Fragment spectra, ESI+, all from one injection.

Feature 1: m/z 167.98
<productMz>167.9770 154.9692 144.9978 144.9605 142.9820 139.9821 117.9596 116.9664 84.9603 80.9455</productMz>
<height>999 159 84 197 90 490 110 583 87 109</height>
Reads as inorganic or metal-containing ion. Estimated probability 0.80. tR 711 s.

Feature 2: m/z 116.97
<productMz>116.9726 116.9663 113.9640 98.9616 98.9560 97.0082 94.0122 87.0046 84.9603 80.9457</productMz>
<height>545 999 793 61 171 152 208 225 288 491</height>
Reads as inorganic or metal-containing ion. Estimated probability 0.80. tR 711 s.

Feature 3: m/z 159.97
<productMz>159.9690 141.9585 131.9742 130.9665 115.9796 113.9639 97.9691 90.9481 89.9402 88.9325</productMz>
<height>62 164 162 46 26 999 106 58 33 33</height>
Reads as inorganic or metal-containing ion. Estimated probability 0.80. tR 713 s.

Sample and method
Instrument: Q Exactive
Preparation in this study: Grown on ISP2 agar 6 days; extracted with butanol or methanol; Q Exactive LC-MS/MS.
Time: 6 days
Strain: J1074
Run type: medium control
Medium: ISP2 agar
Data set: Streptomyces albus J1074
Accession: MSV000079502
